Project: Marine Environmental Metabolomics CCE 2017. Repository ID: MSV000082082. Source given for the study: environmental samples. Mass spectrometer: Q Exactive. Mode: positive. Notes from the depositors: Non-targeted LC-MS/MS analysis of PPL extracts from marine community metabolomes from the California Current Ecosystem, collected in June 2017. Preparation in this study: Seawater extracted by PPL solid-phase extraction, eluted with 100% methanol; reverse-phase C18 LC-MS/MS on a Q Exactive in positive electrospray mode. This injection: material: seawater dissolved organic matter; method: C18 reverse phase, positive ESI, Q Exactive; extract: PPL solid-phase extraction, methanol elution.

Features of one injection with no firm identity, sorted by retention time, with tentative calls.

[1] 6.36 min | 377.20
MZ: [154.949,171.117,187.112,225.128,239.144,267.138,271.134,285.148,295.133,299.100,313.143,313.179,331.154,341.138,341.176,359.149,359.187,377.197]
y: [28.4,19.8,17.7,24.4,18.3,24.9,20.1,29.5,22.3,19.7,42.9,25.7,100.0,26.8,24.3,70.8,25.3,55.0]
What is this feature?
Small ions: 171.117 C13H15+. No formula scored well. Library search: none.

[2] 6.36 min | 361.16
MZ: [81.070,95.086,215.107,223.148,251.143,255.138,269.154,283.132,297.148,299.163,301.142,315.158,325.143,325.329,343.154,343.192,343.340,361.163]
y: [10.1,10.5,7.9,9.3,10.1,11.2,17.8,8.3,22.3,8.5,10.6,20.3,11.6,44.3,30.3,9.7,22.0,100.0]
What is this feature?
Small ions: 95.086 C7H11+, 81.070 C6H9+. No formula scored well. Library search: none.

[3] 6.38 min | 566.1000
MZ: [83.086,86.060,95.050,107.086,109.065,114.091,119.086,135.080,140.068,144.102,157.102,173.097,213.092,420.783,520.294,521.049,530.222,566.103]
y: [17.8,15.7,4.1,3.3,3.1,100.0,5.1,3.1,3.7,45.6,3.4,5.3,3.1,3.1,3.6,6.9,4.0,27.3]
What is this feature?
Small ions: 144.102 C7H14NO2+, 119.086 C9H11+, 114.091 C6H12NO+, 86.060 C4H8NO+, 83.086 C6H11+. No formula scored well. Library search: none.

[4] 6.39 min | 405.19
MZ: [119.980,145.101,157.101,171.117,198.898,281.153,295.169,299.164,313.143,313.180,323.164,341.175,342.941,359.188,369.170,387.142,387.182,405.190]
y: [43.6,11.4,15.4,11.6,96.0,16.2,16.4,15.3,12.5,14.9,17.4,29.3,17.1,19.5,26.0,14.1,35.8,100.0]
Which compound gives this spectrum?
Small ions: 171.117 C13H15+. No formula scored well. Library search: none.

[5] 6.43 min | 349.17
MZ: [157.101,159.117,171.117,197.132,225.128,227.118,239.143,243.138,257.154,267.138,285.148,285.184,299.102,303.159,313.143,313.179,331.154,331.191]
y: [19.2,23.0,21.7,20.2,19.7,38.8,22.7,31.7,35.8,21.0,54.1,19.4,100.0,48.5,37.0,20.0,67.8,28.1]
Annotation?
Reads as calcium adduct ion (CaC13H31N3O3S+). Confidence 0.53.

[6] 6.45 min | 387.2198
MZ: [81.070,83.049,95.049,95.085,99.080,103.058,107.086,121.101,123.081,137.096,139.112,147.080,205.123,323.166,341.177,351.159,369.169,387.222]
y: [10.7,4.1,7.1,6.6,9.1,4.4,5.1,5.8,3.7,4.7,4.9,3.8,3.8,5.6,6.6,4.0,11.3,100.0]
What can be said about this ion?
Small ions: 139.112 C9H15O+, 137.096 C9H13O+, 123.081 C8H11O+, 121.101 C9H13+, 107.086 C8H11+, 99.080 C6H11O+, 95.085 C7H11+, 95.049 C6H7O+, 83.049 C5H7O+, 81.070 C6H9+. No formula scored well. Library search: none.

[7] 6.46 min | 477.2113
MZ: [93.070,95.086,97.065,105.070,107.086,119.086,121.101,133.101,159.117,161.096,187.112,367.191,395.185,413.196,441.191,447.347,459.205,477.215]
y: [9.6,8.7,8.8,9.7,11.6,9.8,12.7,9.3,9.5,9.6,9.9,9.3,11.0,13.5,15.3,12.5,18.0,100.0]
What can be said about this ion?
Small ions: 159.117 C12H15+, 133.101 C10H13+, 121.101 C9H13+, 119.086 C9H11+, 107.086 C8H11+, 105.070 C8H9+, 97.065 C6H9O+, 95.086 C7H11+, 93.070 C7H9+. No formula scored well. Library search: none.

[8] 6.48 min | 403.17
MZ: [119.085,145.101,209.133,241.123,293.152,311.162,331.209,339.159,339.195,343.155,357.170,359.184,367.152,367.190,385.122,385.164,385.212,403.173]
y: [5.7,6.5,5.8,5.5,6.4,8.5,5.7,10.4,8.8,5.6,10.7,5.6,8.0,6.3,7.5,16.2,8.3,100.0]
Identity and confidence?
Reads as calcium adduct ion (CaC17H33NO5S+). Confidence 0.52.

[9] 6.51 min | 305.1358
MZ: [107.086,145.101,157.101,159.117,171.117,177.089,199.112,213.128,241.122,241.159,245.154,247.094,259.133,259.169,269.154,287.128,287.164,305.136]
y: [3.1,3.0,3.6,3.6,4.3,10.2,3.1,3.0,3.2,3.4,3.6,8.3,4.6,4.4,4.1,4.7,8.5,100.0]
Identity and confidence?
Small ions: 159.117 C12H15+, 107.086 C8H11+. No formula scored well. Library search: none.

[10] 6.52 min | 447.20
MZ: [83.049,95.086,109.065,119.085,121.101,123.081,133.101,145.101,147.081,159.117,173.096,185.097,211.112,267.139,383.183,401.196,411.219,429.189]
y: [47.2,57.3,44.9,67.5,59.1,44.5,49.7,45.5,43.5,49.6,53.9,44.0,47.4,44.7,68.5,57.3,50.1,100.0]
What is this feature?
Small ions: 159.117 C12H15+, 133.101 C10H13+, 123.081 C8H11O+, 121.101 C9H13+, 119.085 C9H11+, 109.065 C7H9O+, 95.086 C7H11+, 83.049 C5H7O+. No formula scored well. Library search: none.

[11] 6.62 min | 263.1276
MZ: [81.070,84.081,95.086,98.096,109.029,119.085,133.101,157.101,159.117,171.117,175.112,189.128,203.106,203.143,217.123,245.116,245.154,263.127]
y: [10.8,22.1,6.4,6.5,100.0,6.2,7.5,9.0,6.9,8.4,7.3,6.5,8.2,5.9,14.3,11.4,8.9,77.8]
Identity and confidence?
Small ions: 171.117 C13H15+, 159.117 C12H15+, 133.101 C10H13+, 119.085 C9H11+, 109.029 C6H5O2+, 98.096 C6H12N+, 95.086 C7H11+, 84.081 C5H10N+, 81.070 C6H9+. Often a marker: 84.081 (lysine or pipecolate immonium); isomers are possible. No formula scored well. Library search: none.

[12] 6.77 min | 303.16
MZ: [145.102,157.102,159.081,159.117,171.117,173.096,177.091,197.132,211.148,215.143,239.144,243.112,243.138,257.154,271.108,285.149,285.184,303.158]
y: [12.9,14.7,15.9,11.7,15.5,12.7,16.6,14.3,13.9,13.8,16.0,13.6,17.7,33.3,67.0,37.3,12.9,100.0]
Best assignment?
Small ions: 171.117 C13H15+, 159.117 C12H15+. No formula scored well. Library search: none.

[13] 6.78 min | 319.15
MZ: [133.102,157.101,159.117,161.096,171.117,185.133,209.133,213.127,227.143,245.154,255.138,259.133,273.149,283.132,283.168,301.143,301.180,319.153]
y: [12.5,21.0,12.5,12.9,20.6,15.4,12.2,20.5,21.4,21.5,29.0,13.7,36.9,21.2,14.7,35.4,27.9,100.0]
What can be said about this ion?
Small ions: 159.117 C12H15+. No formula scored well. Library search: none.

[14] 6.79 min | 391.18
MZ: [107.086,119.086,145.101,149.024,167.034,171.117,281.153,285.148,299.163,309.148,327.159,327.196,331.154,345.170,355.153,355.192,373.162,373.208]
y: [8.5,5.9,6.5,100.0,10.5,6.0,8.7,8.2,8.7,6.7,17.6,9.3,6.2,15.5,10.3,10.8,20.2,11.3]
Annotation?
Reads as calcium adduct ion (CaC17H34NO4Cl+). Confidence 0.56.

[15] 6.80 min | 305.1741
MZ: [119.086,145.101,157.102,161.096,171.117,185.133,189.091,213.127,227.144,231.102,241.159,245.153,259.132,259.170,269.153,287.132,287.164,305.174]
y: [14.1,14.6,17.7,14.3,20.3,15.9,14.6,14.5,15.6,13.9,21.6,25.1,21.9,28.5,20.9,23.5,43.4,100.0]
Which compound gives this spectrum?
Small ions: 171.117 C13H15+, 119.086 C9H11+. No formula scored well. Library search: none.
